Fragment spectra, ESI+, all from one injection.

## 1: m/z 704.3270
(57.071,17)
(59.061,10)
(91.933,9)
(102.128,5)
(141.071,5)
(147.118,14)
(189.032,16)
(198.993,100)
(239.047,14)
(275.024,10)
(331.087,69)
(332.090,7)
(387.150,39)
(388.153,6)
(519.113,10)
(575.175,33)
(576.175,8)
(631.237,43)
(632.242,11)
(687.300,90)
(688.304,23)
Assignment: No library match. Ranked ion formulas (unconfirmed): C38H44F2N5O6+ (93% of fragment height). Fragments with one fitting formula: 147.118 C11H15+, 59.061 C2H7N2+, 57.071 C4H9+. RT 310 s.

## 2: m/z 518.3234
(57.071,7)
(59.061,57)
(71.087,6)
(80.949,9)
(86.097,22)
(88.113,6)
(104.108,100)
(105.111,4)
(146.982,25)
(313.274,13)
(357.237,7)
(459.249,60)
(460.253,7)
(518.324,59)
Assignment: Tentatively the lipid LPC 16:0 (C24H50NO7P, [M+Na]+). RT 313 s.

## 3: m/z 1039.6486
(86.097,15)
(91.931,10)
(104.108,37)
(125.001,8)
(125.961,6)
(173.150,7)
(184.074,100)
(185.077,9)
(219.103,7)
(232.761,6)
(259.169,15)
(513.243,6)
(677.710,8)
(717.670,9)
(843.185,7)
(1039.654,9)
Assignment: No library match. No confident formula. Fragments with one fitting formula: 104.108 C5H14NO+, 86.097 C5H12N+. Possible markers: 104.108 (choline). RT 308 s.

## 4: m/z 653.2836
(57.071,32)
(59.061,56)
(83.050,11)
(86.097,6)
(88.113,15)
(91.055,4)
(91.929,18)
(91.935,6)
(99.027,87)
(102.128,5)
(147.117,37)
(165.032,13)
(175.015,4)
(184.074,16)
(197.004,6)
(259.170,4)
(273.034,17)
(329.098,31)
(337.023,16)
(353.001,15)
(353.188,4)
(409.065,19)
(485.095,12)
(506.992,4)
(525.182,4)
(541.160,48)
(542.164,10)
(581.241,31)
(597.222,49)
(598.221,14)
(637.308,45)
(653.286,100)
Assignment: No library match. No confident formula. Losses from the precursor: C4H8 to 597.222. Fragments with one fitting formula: 88.113 C5H14N+, 59.061 C2H7N2+, 57.071 C4H9+. RT 309 s.

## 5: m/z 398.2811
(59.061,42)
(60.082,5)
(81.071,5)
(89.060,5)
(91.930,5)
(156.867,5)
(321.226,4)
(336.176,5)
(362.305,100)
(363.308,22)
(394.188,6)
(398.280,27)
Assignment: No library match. No confident formula. Losses from the precursor: HCl to 362.305. Fragments with one fitting formula: 81.071 C6H9+, 59.061 C2H7N2+. RT 307 s.

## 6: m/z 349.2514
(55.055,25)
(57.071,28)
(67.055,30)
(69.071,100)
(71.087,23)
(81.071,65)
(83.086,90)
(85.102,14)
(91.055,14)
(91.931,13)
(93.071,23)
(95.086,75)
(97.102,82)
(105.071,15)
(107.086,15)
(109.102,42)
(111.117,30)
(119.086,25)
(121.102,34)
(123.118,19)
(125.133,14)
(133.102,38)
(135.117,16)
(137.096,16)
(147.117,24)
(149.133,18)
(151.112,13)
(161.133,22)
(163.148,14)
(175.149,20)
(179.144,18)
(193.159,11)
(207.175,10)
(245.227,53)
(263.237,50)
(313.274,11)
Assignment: Likely formula C19H37ClO3 ([M+H]+, ion C19H38ClO3+). This ion alone may not settle the call. RT 312 s.

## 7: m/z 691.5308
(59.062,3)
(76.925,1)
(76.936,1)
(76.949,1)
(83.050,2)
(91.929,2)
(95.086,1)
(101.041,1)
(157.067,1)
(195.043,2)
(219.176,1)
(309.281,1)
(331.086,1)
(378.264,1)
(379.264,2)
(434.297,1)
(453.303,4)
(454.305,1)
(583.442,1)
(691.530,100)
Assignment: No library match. No confident formula. Fragments with one fitting formula: 95.086 C7H11+, 59.062 C2H7N2+. RT 313 s.

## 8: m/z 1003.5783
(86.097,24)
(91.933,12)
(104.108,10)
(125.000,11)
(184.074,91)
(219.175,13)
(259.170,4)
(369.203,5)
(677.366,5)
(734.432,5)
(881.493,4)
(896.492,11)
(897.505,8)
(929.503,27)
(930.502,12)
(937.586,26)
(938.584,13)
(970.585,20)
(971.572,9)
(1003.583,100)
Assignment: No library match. No confident formula. Fragments with one fitting formula: 104.108 C5H14NO+, 86.097 C5H12N+. RT 314 s.

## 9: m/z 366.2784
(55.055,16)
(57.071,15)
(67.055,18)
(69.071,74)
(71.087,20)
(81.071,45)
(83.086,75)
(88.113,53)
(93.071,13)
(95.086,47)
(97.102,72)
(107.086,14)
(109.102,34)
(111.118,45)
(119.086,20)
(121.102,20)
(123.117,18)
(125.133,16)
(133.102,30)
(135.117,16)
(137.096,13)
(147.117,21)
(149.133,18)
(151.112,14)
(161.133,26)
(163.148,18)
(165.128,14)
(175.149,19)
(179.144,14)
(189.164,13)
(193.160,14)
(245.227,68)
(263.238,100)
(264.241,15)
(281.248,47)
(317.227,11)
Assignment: Ion formula C19H41ClNO3+; adduct and structure open. This ion alone may not settle the call. RT 312 s.

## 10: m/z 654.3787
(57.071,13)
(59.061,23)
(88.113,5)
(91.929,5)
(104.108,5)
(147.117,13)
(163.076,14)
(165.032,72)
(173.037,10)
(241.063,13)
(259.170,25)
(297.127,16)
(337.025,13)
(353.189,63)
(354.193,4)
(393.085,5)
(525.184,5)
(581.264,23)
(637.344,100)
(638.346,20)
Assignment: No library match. No confident formula. Fragments with one fitting formula: 88.113 C5H14N+, 59.061 C2H7N2+, 57.071 C4H9+. RT 306 s.

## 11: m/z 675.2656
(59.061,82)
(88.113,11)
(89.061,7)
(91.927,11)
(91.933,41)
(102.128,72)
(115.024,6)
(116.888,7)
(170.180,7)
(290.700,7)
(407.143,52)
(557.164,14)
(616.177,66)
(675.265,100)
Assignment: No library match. No confident formula. Fragments with one fitting formula: 102.128 C6H16N+, 88.113 C5H14N+, 59.061 C2H7N2+. RT 310 s.

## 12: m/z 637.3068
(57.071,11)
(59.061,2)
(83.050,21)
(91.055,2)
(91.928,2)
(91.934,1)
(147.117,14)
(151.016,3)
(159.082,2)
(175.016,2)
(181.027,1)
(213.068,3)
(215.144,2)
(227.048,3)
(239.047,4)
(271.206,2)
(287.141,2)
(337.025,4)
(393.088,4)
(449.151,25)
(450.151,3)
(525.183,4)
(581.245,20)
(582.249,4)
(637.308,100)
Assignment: Ion formula probably C33H51O8P2+. RT 313 s.

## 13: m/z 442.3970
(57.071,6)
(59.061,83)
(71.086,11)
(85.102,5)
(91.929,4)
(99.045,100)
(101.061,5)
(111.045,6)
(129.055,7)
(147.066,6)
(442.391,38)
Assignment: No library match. No confident formula. Fragments with one fitting formula: 71.086 C5H11+, 59.061 C2H7N2+, 57.071 C4H9+. RT 311 s.

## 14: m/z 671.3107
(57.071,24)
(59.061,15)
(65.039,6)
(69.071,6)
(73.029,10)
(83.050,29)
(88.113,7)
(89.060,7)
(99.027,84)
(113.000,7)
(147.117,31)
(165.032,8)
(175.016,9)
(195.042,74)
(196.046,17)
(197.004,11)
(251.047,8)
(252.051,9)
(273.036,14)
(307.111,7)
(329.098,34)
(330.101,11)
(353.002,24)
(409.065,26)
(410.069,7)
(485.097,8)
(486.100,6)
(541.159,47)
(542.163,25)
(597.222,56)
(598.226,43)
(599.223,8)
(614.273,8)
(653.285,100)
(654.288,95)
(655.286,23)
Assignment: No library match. Ranked ion formulas (unconfirmed): C34H47N4O8S+ (100% of fragment height). Losses from the precursor: NH3 to 654.288. Fragments with one fitting formula: 147.117 C11H15+, 59.061 C2H7N2+, 57.071 C4H9+. RT 311 s.

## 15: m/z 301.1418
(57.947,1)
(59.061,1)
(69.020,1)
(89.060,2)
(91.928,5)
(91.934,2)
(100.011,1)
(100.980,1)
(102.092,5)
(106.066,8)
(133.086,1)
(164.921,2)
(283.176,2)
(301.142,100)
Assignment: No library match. No confident formula. Fragments with one fitting formula: 106.066 C7H8N+, 89.060 C4H9O2+, 59.061 C2H7N2+. Possible markers: 89.060 (polyethylene glycol unit). RT 309 s.

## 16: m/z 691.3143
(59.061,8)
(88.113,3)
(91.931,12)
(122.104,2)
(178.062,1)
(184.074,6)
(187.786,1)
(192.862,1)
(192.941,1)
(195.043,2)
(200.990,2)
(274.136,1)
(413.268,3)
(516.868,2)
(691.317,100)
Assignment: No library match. No confident formula. Fragments with one fitting formula: 88.113 C5H14N+, 59.061 C2H7N2+. RT 309 s.

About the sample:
Source: Homo sapiens
Instrument: Q-Exactive
Preparation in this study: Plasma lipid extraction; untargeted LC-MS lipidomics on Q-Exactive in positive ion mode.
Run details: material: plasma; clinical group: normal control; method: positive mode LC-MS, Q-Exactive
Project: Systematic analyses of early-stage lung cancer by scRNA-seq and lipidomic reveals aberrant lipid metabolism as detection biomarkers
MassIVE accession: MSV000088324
